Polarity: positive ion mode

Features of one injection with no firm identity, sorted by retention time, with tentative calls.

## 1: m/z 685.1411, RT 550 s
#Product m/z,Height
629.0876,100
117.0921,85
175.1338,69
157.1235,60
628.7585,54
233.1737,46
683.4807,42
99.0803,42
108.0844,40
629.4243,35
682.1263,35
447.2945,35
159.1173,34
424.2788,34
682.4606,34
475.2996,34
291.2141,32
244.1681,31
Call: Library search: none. No confident formula. Low-mass fragments fit 159.1173 C12H15+, 99.0803 C6H11O+.

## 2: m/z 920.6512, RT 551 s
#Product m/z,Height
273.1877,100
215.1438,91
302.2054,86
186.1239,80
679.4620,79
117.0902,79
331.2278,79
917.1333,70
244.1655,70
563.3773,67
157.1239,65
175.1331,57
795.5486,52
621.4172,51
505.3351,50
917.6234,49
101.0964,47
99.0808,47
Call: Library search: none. No confident formula. Low-mass fragments fit 101.0964 C6H13O+, 99.0808 C6H11O+.

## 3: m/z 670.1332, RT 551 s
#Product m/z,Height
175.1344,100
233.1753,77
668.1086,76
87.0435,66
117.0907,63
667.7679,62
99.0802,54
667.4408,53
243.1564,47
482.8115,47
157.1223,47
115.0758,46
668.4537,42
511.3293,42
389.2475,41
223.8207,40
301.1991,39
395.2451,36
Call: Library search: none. No confident formula. Low-mass fragments fit 157.1223 C9H17O2+, 117.0907 C6H13O2+, 115.0758 C6H11O2+, 99.0802 C6H11O+, 87.0435 C4H7O2+.

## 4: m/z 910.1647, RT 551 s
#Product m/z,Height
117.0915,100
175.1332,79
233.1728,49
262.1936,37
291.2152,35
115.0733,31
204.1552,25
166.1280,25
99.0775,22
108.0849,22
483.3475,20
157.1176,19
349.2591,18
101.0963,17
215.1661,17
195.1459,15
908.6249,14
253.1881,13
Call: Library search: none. No confident formula. Low-mass fragments fit 117.0915 C6H13O2+, 101.0963 C6H13O+.

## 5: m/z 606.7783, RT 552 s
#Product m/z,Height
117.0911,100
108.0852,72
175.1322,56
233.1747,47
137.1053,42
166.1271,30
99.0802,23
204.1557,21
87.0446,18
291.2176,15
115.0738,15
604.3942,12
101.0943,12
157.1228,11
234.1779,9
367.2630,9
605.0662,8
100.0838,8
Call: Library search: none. No confident formula. Low-mass fragments fit 157.1228 C9H17O2+, 117.0911 C6H13O2+, 99.0802 C6H11O+, 87.0446 C4H7O2+.

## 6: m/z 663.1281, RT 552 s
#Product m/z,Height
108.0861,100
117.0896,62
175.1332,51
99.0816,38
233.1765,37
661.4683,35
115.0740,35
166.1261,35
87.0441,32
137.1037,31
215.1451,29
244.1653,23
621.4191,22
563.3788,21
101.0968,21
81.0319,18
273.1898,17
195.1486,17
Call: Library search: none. No confident formula. Low-mass fragments fit 87.0441 C4H7O2+.

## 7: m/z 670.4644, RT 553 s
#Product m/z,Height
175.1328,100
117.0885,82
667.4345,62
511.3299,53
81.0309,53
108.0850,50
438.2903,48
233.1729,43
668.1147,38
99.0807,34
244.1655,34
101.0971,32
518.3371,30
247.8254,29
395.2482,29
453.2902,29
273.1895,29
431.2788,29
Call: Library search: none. No confident formula. Low-mass fragments fit 99.0807 C6H11O+.

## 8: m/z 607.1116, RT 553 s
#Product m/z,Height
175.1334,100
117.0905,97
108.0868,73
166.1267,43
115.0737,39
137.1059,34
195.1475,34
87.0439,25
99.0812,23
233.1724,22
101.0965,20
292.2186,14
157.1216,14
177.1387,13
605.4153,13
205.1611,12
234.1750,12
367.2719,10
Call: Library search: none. No confident formula. Low-mass fragments fit 101.0965 C6H13O+, 87.0439 C4H7O2+.

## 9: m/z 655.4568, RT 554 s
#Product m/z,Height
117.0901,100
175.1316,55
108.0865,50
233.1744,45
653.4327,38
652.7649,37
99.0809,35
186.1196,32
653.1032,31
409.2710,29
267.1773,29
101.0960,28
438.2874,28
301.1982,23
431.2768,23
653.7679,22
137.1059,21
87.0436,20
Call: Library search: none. No confident formula. Low-mass fragments fit 101.0960 C6H13O+, 99.0809 C6H11O+, 87.0436 C4H7O2+.

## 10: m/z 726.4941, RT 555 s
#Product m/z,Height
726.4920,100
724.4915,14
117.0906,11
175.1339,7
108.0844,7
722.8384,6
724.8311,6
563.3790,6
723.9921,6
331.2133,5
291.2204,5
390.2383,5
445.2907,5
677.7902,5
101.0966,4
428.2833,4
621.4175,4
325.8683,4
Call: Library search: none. No confident formula. Low-mass fragments fit 117.0906 C6H13O2+, 101.0966 C6H13O+.

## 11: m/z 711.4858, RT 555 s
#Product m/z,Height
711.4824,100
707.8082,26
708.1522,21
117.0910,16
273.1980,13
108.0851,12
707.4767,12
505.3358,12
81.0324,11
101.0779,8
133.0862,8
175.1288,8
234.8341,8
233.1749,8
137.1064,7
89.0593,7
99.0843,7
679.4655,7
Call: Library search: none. No confident formula. Low-mass fragments fit 137.1064 C8H13N2+, 133.0862 C6H13O3+, 117.0910 C6H13O2+, 89.0593 C4H9O2+. Often a marker: 133.0862 (polyethylene glycol unit), 89.0593 (polyethylene glycol unit); isomers are possible.

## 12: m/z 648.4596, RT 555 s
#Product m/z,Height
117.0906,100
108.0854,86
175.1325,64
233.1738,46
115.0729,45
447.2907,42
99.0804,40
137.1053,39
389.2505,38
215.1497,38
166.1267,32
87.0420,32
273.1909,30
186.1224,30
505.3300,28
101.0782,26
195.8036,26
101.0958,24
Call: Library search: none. No confident formula. Low-mass fragments fit 117.0906 C6H13O2+, 101.0958 C6H13O+, 99.0804 C6H11O+.

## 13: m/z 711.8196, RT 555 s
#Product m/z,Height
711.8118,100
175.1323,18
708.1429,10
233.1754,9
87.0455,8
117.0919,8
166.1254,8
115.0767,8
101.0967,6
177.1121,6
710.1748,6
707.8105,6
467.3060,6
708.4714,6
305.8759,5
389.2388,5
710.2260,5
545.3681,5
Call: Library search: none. No confident formula. Low-mass fragments fit 101.0967 C6H13O+.

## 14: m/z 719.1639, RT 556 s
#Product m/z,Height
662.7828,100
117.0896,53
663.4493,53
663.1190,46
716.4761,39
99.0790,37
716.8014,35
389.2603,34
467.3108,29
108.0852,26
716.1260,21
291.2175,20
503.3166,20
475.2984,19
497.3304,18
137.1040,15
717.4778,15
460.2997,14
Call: Tentative composition C36H31O16+. This scan alone may not settle the call. Some main peaks are unassigned, so the spectrum may be mixed.

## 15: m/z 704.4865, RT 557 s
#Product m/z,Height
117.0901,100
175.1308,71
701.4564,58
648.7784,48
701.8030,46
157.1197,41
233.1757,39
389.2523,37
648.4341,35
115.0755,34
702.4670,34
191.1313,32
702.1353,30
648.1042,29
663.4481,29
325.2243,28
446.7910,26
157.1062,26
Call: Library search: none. No confident formula. Low-mass fragments fit 115.0755 C6H11O2+.

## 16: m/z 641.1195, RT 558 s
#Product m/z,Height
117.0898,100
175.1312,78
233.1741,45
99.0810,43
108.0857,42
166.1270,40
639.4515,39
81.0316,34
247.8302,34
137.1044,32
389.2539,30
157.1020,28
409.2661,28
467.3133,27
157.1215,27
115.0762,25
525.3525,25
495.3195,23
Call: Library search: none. No confident formula. Low-mass fragments fit 99.0810 C6H11O+.

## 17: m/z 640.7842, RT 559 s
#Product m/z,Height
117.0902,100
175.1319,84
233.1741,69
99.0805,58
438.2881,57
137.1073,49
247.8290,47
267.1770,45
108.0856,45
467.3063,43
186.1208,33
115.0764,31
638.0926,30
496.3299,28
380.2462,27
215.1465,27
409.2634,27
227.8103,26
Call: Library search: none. No confident formula. Low-mass fragments fit 137.1073 C8H13N2+, 99.0805 C6H11O+.

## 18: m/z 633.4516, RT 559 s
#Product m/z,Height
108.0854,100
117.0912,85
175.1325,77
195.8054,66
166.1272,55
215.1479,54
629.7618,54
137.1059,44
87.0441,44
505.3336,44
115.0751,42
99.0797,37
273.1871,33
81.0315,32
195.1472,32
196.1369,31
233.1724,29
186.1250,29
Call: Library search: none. No confident formula. Low-mass fragments fit 117.0912 C6H13O2+, 115.0751 C6H11O2+, 87.0441 C4H7O2+.

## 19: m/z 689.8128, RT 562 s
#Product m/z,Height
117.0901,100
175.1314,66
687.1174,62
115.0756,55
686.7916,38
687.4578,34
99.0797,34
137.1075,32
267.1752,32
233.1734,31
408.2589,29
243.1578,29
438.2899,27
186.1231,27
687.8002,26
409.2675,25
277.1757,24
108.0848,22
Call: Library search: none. No confident formula. Low-mass fragments fit 137.1075 C8H13N2+, 115.0756 C6H11O2+.

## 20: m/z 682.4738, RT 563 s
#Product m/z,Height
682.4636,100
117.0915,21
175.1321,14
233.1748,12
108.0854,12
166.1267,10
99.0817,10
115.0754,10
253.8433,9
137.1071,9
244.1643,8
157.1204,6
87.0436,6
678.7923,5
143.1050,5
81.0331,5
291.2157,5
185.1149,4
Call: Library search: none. No confident formula. Low-mass fragments fit 137.1071 C8H13N2+, 117.0915 C6H13O2+, 115.0754 C6H11O2+, 87.0436 C4H7O2+.

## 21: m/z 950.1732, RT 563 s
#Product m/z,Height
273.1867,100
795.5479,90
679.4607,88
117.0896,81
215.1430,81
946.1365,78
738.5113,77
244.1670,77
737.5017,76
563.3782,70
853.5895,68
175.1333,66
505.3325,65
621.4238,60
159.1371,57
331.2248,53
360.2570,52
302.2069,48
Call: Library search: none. No confident formula.

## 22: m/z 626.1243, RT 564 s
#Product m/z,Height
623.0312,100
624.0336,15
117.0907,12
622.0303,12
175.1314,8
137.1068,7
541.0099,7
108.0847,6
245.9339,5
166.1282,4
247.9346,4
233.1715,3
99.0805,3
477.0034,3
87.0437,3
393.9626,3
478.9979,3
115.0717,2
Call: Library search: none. No confident formula. Low-mass fragments fit 137.1068 C8H13N2+, 117.0907 C6H13O2+.

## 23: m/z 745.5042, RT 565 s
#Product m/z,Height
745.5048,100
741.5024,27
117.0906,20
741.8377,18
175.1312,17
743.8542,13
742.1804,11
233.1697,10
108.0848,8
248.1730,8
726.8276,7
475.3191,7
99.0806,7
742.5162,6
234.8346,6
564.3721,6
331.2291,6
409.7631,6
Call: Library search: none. No confident formula. Low-mass fragments fit 117.0906 C6H13O2+, 99.0806 C6H11O+.

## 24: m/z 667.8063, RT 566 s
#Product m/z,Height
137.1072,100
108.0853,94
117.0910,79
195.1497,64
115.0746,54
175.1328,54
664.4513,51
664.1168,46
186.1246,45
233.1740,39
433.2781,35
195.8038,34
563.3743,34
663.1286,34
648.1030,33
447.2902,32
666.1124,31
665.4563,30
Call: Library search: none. No confident formula. Low-mass fragments fit 137.1072 C8H13N2+, 117.0910 C6H13O2+.

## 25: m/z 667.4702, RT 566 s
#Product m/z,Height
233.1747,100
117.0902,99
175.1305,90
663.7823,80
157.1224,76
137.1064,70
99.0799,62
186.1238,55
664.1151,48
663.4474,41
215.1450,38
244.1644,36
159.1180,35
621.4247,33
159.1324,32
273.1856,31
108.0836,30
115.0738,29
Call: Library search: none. No confident formula. Low-mass fragments fit 157.1224 C9H17O2+, 137.1064 C8H13N2+.
